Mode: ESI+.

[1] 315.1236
149.060 999 C9H9O2+
303.188 134
151.071 114
93.055 103 C3H9O3+
121.025 89
150.064 84
295.227 78
217.057 75
239.028 73
105.034 70 C7H5O+
156.963 70
309.908 70
135.114 67
225.003 67
307.927 67
310.979 67
153.086 64
259.283 64
292.900 61
168.037 59
194.949 59
262.922 59
-> Ion C18H19O5+, likely [M+H]+ of C18H18O5; structure open. Eluted at 49 s.
Structure candidates for C18H18O5 [M+H]+, most likely first: Diethylene glycol dibenzoate, O=C(OCCOCCOC(=O)c1ccccc1)c1ccccc1: 44%; not listed: 56%

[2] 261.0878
261.086 999 C13H13N2O4+ (precursor)
215.083 519 C12H11N2O2+ (loss of CH2O2)
217.088 102
120.042 100
147.045 82 C9H7O2+
259.145 79
203.062 77
130.027 72
224.987 69
131.004 66
179.023 64
208.022 64
234.997 64
145.967 61
238.898 61
209.965 59
236.946 54
255.936 51
84.045 49 C4H6NO+
150.042 49
216.005 49
250.819 43
-> Ion C13H13N2O4+, likely [M+H]+ of C13H12N2O4; structure open. A better scan would help confirm this. Eluted at 146 s.

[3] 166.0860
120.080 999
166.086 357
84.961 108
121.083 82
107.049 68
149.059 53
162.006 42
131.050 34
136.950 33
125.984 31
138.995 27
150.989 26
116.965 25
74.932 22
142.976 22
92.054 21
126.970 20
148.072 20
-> Tentative composition C9H12NO2+. A better scan would help confirm this. Eluted at 33 s.

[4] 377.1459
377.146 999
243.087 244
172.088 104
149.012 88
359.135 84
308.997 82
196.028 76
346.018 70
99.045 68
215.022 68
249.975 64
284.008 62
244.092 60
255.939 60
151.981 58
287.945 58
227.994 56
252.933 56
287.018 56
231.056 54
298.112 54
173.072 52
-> [M+H]+ of C17H20N4O6; best candidate, uncertain: Riboflavin, Cc1cc2nc3c(=O)[nH]c(=O)nc-3n(CC(O)C(O)C(O)CO)c2cc1C. Eluted at 138 s.

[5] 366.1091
160.043 999 C6H10NO2S+
113.034 139 C4H5N2O2+
207.078 139 C10H11N2O3+
215.082 119 C12H11N2O2+
230.094 100
364.128 91
336.116 55
114.036 54
161.046 54
187.089 46 C8H15N2OS+
349.103 42
87.024 40
182.967 40
361.254 39
293.935 36
202.092 35
339.219 35
108.052 33
253.888 32
316.007 32
333.896 32
219.020 31
-> Ion C16H20N3O5S+, likely [M+H]+ of C16H19N3O5S; structure open. A better scan would help confirm this. Eluted at 97 s.

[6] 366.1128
160.043 999 C6H10NO2S+
215.087 288 C9H15N2O2S+
336.130 248
364.128 238
230.093 223 C12H12N3O2+
264.824 212
161.045 192
207.080 134
337.135 129
113.035 99 C4H5N2O2+
229.024 96
306.941 91
259.944 89
114.040 81
168.041 78 C6H6N3O3+
243.100 78 C10H15N2O5+
162.040 76 C5H8NO5+
275.153 73
245.973 71
259.122 71
283.059 71
337.170 71
-> Tentative composition C16H20N3O5S+. Eluted at 96 s.
Structure candidates for C16H19N3O5S [M+H]+, most likely first: Amoxicillin, CC1(C)SC2C(NC(=O)C(N)c3ccc(O)cc3)C(=O)N2C1C(=O)O: 8%; amoxicillin diketopiperazine, CC1(C)SC(C2NC(=O)C(c3ccc(O)cc3)NC2=O)NC1C(=O)O: 3%; not listed: 89%

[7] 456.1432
439.117 999 C19H23N2O8S+ (loss of NH3)
349.086 565 C16H17N2O5S+
456.139 254 C19H26N3O8S+ (precursor)
160.043 240 C6H10NO2S+
440.123 215
280.081 139
411.122 134 C18H23N2O7S+ (loss of CH3NO)
114.038 109 C5H8NS+
217.060 107 C11H9N2O3+
146.040 105
350.091 105
307.094 98
185.056 91 C7H9N2O4+
161.046 84
252.085 82
441.113 79
133.034 73
275.090 73
122.953 70
417.073 70
389.928 68
394.100 66
-> Ion C19H26N3O8S+, likely [M+NH4]+ of C19H22N2O8S; structure open. Eluted at 139 s.

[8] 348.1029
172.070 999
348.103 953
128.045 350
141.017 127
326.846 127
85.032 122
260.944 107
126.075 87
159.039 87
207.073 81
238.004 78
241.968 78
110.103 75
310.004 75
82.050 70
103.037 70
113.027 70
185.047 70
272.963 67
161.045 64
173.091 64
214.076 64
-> Ion C12H18N3O9+, likely [M+H]+ of C12H17N3O9; structure open. Eluted at 34 s.

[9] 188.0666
188.066 999 C6H10N3O4+ (precursor)
123.055 307
126.029 286 C4H4N3O2+ (loss of C2H6O2)
144.040 154 C4H6N3O3+ (loss of C2H4O)
181.952 66
114.969 29
163.939 19
124.059 19
170.056 18 C6H8N3O3+ (loss of H2O)
144.009 13
146.962 10
165.014 10
135.940 9
123.024 8
118.856 8
84.958 7
-> Ion formula C6H10N3O4+; adduct and structure open. Eluted at 32 s.

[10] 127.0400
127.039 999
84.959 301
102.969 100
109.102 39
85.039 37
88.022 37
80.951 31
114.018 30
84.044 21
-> Tentative composition C6H7O3+. A better scan would help confirm this. Eluted at 74 s.

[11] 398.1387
381.113 999 C17H21N2O6S+ (loss of NH3)
349.085 489 C16H17N2O5S+ (loss of CH7NO)
160.043 353 C6H10NO2S+
382.114 189
222.077 141 C11H12NO4+
249.080 124 C10H17O5S+
321.095 107
247.068 99
235.076 95
194.081 79 C10H12NO3+
383.118 78
350.085 75
127.049 73 C5H7N2O2+
363.111 64
386.382 51
221.104 49 C9H17O6+
126.037 47 C6H8NS+
161.048 46
162.056 46 C9H8NO2+
165.047 46 C8H9N2S+
219.062 46 C7H11N2O6+
116.073 45
-> Tentative composition C17H24N3O6S+. Eluted at 130 s.

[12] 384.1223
323.106 999 C15H19N2O4S+ (loss of CH3NO2)
160.041 626
189.073 479 C12H13S+
367.093 410
349.085 216 C16H17N2O5S+ (loss of H2O + NH3)
183.058 185 C8H11N2OS+
114.036 172
208.066 141 C7H14NO4S+
107.048 128
331.216 122
190.110 119
367.056 119
150.066 113 C7H8N3O+
324.108 113
190.077 100
228.988 100
256.953 97
194.013 94 C5H8NO5S+
278.947 94
141.019 91 C6H5O4+
271.107 85 C15H15N2O3+
99.987 81
-> Tentative composition C16H22N3O6S+. Eluted at 35 s.
Structure candidates for C16H21N3O6S [M+H]+, most likely first: amoxicilloic acid, CC1(C)SC(C(NC(=O)C(N)c2ccc(O)cc2)C(=O)O)NC1C(=O)O: 39%; not listed: 61%

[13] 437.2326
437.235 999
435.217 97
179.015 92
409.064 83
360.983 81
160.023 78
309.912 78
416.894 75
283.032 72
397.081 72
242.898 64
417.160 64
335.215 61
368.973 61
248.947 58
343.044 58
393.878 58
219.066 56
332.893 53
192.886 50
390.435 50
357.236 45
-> Tentative composition C18H38NaO10+. Another ion of the same compound would help confirm this. Eluted at 146 s.

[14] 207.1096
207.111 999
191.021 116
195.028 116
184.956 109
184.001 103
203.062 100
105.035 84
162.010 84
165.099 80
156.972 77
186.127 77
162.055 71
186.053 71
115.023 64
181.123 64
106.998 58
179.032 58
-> Tentative composition C9H16N2NaO2+. Another ion of the same compound would help confirm this. Eluted at 45 s.

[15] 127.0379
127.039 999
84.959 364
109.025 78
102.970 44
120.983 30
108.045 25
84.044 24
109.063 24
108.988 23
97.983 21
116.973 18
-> Likely inorganic or metal-containing ion. Eluted at 38 s.

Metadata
Species: Homo sapiens
MS platform: impact
Study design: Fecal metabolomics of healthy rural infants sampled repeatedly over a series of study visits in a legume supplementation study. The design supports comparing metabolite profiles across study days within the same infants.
Sample: clinical group: healthy; method: C18 reverse phase, ESI positive, Maxis Impact HD; material: feces; time: day 2; extract: ethanol-water (9:1)
Data set: Malawi Legume Study
Tags: Stool, metabolomics
